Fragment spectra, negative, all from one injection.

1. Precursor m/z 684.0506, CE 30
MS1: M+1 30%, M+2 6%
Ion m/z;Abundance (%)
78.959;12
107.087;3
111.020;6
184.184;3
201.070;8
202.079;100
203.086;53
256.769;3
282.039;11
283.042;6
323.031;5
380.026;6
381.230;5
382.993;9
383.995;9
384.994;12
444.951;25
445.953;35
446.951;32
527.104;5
Tentative formulas, best first: C18H28N3O19P2S- (92% of fragment height). RT = 5.2 min

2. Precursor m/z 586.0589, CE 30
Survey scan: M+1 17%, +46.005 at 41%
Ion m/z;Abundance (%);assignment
78.959;6;O3P-
96.960;18;
150.043;3;
158.926;10;
201.072;6;
202.079;100;
203.086;49;
204.992;4;
272.958;4;
302.967;5;
344.041;10;
424.007;14;C10H12N5O10P2-
442.018;13;C10H14N5O11P2-
Tentatively GDP-4-keto-6-deoxymannose, CC1OC(OP(=O)(O)OP(=O)(O)OCC2OC(n3cnc4c(=O)[nH]c(N)nc43)C(O)C2O)C(O)C(O)C1=O (C16H23N5O15P2, [M-H]-). Class: Purine nucleotides. RT = 5.3 min.
Chance of each structure for C16H23N5O15P2 [M-H]-: GDP-4-keto-6-deoxymannose, CC1OC(OP(=O)(O)OP(=O)(O)OCC2OC(n3cnc4c(=O)[nH]c(N)nc43)C(O)C2O)C(O)C(O)C1=O: 0.54 | not listed: 0.46

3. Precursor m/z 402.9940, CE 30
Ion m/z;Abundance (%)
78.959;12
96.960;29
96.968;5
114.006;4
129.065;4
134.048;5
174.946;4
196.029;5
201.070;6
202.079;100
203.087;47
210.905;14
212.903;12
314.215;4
Likely inorganic or metal-containing ion. A better scan would help confirm this. RT = 5.1 min

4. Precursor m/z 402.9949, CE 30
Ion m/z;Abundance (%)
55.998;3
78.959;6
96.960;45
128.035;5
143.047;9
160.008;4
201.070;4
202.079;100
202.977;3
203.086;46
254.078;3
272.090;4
Likely inorganic or metal-containing ion. A better scan would help confirm this. RT = 5.2 min

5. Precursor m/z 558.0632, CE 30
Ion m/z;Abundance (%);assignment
78.959;24;O3P-
96.960;90;
96.970;19;H2O4P-
140.071;3;
158.925;9;
174.938;3;
176.938;4;
201.071;8;
202.079;100;
203.086;46;
211.002;6;
224.070;4;C7H15NO5P-
346.055;47;
347.057;5;
357.181;4;
408.011;7;
478.021;4;
479.014;5;
Likely Adenosine 5'-diphosphoribose, Nc1ncnc2c1ncn2C1OC(COP(=O)(O)OP(=O)(O)OCC2OC(O)C(O)C2O)C(O)C1O or a close isomer (C15H23N5O14P2, [M-H]-). Class: Purine nucleotides. RT = 5.3 min.
Chance of each structure for C15H23N5O14P2 [M-H]-: Adenosine 5'-diphosphoribose, Nc1ncnc2c1ncn2C1OC(COP(=O)(O)OP(=O)(O)OCC2OC(O)C(O)C2O)C(O)C1O: 0.27 | not listed: 0.73

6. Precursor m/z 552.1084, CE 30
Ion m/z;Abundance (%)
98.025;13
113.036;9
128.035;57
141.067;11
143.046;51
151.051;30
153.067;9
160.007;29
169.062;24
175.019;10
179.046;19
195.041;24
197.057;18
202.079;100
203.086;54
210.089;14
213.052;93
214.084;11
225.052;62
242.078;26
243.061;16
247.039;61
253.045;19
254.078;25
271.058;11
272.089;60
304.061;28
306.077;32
Tentative formulas, best first: C26H22N3O9S- (93% of fragment height). RT = 5.2 min

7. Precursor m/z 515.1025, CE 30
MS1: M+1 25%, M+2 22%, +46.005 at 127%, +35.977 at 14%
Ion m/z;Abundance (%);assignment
74.025;3;
78.959;19;
88.988;6;C2HO4-
96.961;3;
96.970;8;
98.025;7;C4H4NO2-
105.997;12;C2H4NO2S-
113.036;12;C4H5N2O2-
128.036;5;C5H6NO3-
132.031;12;
137.036;3;
137.072;3;
143.046;8;C5H7N2O3-
149.036;16;C7H5N2O2-
153.067;7;C7H9N2O2-
155.029;6;C6H7N2OS-
160.008;3;
180.078;38;C8H10N3O2-
201.071;4;
202.079;56;
203.086;30;
211.001;4;
224.068;100;C9H10N3O4-
225.071;5;
256.039;12;
258.055;21;
304.063;4;
346.055;10;
C18H23N6O8S2-; most likely C18H24N6O8S2 as [M-H]-. No structure assigned. RT = 5.2 min.
Chance of each structure for C18H24N6O8S2 [M-H]-: N#CCCC(=O)NC(CSSCC(NC(=O)CCC#N)C(=O)NCC(=O)O)C(=O)NCC(=O)O (in silico): 0.13 | not listed: 0.87

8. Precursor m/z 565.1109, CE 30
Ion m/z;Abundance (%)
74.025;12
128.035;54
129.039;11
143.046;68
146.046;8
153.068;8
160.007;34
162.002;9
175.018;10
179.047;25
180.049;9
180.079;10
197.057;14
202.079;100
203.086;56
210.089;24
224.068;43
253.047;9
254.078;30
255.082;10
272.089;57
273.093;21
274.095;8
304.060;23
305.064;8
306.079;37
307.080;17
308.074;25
No annotation. RT = 5.2 min

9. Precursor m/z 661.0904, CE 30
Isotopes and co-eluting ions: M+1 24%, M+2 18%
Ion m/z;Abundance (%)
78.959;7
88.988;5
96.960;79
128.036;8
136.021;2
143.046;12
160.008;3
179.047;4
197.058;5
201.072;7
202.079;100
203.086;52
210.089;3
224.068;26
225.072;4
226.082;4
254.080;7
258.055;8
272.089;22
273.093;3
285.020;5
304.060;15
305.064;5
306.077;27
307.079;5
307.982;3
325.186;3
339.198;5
Unknown. RT = 5.2 min

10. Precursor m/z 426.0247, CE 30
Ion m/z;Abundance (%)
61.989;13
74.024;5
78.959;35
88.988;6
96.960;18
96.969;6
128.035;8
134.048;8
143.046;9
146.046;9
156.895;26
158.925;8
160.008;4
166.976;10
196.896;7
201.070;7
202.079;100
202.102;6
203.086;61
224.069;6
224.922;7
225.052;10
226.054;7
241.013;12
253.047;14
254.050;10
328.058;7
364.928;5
Not annotated. RT = 5.1 min

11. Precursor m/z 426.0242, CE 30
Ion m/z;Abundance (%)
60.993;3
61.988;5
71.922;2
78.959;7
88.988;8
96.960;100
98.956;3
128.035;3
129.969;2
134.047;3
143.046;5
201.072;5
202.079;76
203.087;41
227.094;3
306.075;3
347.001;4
Tentative formulas, best first: C17H17NO6PS2- (77% of fragment height). RT = 5.3 min

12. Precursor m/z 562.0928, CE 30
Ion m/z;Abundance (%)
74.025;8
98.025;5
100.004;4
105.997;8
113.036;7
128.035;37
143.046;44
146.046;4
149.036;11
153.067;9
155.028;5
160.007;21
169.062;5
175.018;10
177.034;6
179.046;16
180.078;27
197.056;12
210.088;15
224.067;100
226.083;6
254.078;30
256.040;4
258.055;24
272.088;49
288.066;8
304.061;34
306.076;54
No confident match or formula. RT = 5.2 min

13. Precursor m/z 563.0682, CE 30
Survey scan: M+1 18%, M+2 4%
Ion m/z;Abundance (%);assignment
74.025;15;C2H4NO2-
78.959;34;O3P-
96.970;30;H2O4P-
128.035;89;C5H6NO3-
143.046;100;C5H7N2O3-
146.046;13;C5H8NO4-
153.067;13;C7H9N2O2-
158.925;24;
160.007;63;
175.018;18;
176.936;15;
177.034;14;
179.046;34;C8H7N2O3-
197.057;20;C8H9N2O4-
202.079;62;
203.086;26;
210.088;35;
224.068;23;
254.078;58;
255.082;12;
272.089;91;
273.092;20;
282.038;23;C8H13NO8P-
283.042;17;
288.066;13;
304.061;39;
306.077;88;C14H15N2O4P-•
307.080;21;
C16H25N2O16P2-; most likely C16H26N2O16P2 as [M-H]-. No structure assigned. A better scan would help confirm this. RT = 5.2 min

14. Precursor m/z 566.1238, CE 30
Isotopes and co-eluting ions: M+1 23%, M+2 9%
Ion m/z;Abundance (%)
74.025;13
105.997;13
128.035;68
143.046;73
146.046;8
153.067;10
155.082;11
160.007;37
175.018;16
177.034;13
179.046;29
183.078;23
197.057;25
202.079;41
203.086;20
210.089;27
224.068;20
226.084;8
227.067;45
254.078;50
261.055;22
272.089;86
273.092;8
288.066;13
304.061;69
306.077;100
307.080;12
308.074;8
Tentative formulas, best first: C27H24N3O9S- (100% of fragment height). RT = 5.2 min

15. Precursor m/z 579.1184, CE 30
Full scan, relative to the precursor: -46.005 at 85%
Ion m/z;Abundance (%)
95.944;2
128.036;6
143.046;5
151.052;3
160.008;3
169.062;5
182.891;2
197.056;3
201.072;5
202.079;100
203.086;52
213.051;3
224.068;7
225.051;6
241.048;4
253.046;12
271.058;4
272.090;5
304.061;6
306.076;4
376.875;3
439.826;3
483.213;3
Unknown. RT = 5.2 min

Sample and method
Instrument: Thermo Orbitrap Exploris 120
Run type: pooled QC
This injection: chromatography: HILIC; ACQUITY UPLC BEH Amide (150 x 2.1 mm, 1.7 μm); material: Tumor cells
Project: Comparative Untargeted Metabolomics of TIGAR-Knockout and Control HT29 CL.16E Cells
